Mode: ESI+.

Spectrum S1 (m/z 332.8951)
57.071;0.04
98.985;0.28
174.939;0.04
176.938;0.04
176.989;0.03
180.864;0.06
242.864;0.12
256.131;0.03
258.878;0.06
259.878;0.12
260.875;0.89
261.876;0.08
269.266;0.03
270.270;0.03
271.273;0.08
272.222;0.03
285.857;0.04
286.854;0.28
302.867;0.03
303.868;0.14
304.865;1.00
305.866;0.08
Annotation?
Reads as inorganic or metal-containing ion. Observed at 2662 s.

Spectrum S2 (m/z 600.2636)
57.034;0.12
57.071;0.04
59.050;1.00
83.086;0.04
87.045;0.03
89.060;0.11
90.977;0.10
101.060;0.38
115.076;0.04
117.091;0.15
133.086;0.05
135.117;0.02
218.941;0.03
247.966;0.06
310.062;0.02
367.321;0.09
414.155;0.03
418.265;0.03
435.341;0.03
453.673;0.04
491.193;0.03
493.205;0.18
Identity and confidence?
By mass alone: 117.091 C6H13O2+, 101.060 C5H9O2+, 89.060 C4H9O2+, 57.034 C3H5O+. Formula: undetermined. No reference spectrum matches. Observed at 2685 s.

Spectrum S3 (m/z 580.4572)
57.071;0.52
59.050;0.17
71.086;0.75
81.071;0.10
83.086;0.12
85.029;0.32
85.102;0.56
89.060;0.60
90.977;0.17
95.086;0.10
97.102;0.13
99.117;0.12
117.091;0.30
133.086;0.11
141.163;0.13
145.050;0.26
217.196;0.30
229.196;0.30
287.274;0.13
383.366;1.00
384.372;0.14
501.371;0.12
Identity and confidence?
Best ion formula, uncertain: C34H62NO6+. Observed at 2719 s.
Annotated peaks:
57.071 C4H9+
59.050 C3H7O+
71.086 C5H11+
81.071 C6H9+
83.086 C6H11+
85.029 C4H5O2+
85.102 C6H13+
95.086 C7H11+
97.102 C7H13+
99.117 C7H15+
117.091 C6H13O2+
141.163 C10H21+
145.050 C6H9O4+
217.196 C16H25+
229.196 C17H25+
287.274 C21H35+

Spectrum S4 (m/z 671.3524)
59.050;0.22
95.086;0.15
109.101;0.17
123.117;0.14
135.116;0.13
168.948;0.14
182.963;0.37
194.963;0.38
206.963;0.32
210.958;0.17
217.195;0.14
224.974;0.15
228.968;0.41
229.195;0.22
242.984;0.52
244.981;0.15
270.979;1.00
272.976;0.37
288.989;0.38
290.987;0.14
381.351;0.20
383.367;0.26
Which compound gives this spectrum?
By mass alone: 123.117 C9H15+, 109.101 C8H13+, 95.086 C7H11+. Formula: undetermined. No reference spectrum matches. Observed at 2722 s.

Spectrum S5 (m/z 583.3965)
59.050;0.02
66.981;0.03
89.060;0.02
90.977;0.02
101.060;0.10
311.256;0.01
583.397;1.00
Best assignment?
By mass alone: 101.060 C5H9O2+, 89.060 C4H9O2+, 59.050 C3H7O+. Formula: undetermined. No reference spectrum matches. Observed at 2773 s.

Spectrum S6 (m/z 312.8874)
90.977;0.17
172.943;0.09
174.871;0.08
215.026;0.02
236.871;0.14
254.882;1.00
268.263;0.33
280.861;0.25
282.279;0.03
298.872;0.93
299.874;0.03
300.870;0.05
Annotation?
Reads as inorganic or metal-containing ion. Observed at 2798 s.

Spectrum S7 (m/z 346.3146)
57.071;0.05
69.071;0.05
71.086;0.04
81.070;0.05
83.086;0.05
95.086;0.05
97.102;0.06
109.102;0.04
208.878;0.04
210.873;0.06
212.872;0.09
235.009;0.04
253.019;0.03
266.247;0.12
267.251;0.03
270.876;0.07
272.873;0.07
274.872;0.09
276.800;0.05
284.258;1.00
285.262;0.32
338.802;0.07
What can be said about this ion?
By mass alone: 97.102 C7H13+, 95.086 C7H11+. Formula: undetermined. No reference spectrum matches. Observed at 2830 s.

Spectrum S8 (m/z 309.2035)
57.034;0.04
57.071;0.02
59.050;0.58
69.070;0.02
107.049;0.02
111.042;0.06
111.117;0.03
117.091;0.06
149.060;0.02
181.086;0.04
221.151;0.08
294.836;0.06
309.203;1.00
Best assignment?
[M+Na]+ of C16H30O4; a weak lead is 2,2,4-Trimethyl-1,3-pentadienol diisobutyrate, CC(C)C(=O)OCC(C)(C)C(OC(=O)C(C)C)C(C)C or something close to it. Observed at 2841 s.
Candidates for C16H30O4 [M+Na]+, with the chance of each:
2,2,4-Trimethyl-1,3-pentadienol diisobutyrate, CC(C)C(=O)OCC(C)(C)C(OC(=O)C(C)C)C(C)C: 0.30
none of these: 0.70
Annotated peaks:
57.034 C3H5O+
59.050 C3H7O+
107.049 C7H7O+
111.042 C4H8NaO2+
111.117 C8H15+
117.091 C6H13O2+
221.151 C12H22NaO2+ (loss of C4H8O2)
309.203 precursor

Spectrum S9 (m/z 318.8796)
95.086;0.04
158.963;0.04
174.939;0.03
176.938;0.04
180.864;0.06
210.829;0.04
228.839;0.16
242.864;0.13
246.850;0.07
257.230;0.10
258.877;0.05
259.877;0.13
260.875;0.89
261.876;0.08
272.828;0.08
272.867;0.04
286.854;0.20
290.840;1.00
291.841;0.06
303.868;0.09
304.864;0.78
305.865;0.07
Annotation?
Reads as inorganic or metal-containing ion. Observed at 2865 s.

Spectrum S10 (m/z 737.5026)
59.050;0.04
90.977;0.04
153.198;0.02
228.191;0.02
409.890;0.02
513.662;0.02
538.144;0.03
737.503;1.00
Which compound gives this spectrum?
Best ion formula, uncertain: C36H74NaO13+. Another ion of the same compound would help confirm this. Observed at 2875 s.

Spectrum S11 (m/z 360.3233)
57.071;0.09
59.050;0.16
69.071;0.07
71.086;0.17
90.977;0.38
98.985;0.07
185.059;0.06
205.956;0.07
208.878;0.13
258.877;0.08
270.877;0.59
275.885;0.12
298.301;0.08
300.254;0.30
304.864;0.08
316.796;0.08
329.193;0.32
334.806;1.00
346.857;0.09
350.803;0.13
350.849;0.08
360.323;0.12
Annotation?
Composition C22H43NNaO+; not identified further. Another ion of the same compound would help confirm this. Observed at 2884 s.

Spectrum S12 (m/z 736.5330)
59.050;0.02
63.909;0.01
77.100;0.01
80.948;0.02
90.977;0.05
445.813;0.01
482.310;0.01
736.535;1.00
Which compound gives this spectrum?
Composition C40H75NNaO9+; not identified further. Another ion of the same compound would help confirm this. Observed at 2888 s.

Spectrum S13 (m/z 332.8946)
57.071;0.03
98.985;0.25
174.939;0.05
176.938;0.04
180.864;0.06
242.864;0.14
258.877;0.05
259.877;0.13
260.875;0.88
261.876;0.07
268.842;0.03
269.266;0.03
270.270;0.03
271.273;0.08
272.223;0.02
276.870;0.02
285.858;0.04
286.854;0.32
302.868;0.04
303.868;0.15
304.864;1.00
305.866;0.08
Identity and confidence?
Reads as inorganic or metal-containing ion. Observed at 2897 s.

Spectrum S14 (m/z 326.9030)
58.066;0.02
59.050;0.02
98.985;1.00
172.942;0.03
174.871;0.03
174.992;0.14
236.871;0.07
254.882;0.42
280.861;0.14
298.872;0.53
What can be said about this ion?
Reads as inorganic or metal-containing ion. Observed at 2940 s.

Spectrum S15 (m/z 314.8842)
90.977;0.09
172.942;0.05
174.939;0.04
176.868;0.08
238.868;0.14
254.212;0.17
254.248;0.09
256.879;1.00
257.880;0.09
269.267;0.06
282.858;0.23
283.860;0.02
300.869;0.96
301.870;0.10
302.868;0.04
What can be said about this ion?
Reads as inorganic or metal-containing ion. Observed at 2968 s.

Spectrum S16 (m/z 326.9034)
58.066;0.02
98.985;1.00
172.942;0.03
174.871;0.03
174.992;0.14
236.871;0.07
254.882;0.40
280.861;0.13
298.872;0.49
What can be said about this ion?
Reads as inorganic or metal-containing ion. Observed at 2974 s.

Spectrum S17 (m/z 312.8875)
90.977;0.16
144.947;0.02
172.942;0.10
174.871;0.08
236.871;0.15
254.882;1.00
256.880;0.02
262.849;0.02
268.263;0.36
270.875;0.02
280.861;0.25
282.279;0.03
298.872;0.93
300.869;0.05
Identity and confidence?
Reads as inorganic or metal-containing ion. Observed at 2974 s.

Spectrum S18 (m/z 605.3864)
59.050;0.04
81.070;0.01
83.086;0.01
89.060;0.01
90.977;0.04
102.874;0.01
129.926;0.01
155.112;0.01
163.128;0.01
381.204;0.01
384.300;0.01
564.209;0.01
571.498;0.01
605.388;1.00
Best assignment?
By mass alone: 89.060 C4H9O2+, 83.086 C6H11+, 81.070 C6H9+, 59.050 C3H7O+. Formula: undetermined. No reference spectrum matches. Observed at 2979 s.

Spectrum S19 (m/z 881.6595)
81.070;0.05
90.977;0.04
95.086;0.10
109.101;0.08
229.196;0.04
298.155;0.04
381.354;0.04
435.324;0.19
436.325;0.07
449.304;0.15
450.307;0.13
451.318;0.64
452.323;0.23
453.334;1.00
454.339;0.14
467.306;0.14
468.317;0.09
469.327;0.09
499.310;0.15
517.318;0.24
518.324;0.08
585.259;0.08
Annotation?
By mass alone: 109.101 C8H13+, 95.086 C7H11+. Formula: undetermined. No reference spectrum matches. Observed at 2989 s.

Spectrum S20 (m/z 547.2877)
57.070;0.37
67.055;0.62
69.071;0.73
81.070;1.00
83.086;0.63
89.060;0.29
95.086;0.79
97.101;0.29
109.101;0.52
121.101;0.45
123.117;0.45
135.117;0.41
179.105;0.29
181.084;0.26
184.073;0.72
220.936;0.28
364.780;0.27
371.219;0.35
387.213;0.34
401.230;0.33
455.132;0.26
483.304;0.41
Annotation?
Losses from the precursor: C6H10O4 to 401.230. By mass alone: 123.117 C9H15+, 121.101 C9H13+, 109.101 C8H13+, 97.101 C7H13+, 95.086 C7H11+, 89.060 C4H9O2+, 83.086 C6H11+, 81.070 C6H9+, 67.055 C5H7+, 57.070 C4H9+. Formula: undetermined. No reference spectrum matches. Observed at 2993 s.

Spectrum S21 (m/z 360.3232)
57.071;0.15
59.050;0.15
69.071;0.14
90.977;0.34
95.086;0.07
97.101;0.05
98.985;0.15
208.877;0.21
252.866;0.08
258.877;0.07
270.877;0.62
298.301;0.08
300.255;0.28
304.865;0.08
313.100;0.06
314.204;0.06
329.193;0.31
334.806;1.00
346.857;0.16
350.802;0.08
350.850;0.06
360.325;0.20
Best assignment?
Composition C22H43NNaO+; not identified further. Another ion of the same compound would help confirm this. Observed at 3006 s.

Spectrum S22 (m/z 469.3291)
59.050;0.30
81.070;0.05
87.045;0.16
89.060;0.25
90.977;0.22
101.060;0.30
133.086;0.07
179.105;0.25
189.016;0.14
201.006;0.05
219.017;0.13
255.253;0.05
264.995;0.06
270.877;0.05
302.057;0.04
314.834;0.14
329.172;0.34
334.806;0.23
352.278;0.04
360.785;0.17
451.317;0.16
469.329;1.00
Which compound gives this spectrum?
Best ion formula, uncertain: C28H46NaO4+. Likely class: Benzene and substituted derivatives. Observed at 3019 s.
Candidates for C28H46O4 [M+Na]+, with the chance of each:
bis(5-methyl-2-propan-2-ylhexyl) benzene-1,2-dicarboxylate, CC(C)CCC(COC(=O)c1ccccc1C(=O)OCC(CCC(C)C)C(C)C)C(C)C: 0.05
bis(2-propylheptyl) benzene-1,2-dicarboxylate, CCCCCC(CCC)COC(=O)c1ccccc1C(=O)OCC(CCC)CCCCC: 0.04
Didecyl phthalate, CCCCCCCCCCOC(=O)c1ccccc1C(=O)OCCCCCCCCCC: 0.03
none of these: 0.88
Annotated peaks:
59.050 C3H7O+
81.070 C6H9+
87.045 C4H7O2+
101.060 C5H9O2+
179.105 C9H16NaO2+
189.016 C8H6NaO4+
329.172 C18H26NaO4+
352.278 C25H36O+•
469.329 precursor

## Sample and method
Source: Bathymodiolus puteoserpentis
Instrument: Q Exactive
Preparation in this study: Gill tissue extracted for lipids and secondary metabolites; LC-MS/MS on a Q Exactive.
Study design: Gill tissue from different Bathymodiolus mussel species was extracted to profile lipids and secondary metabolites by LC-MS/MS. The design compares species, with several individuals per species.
This injection: material: gill tissue
Study: Bathymodiolus comp
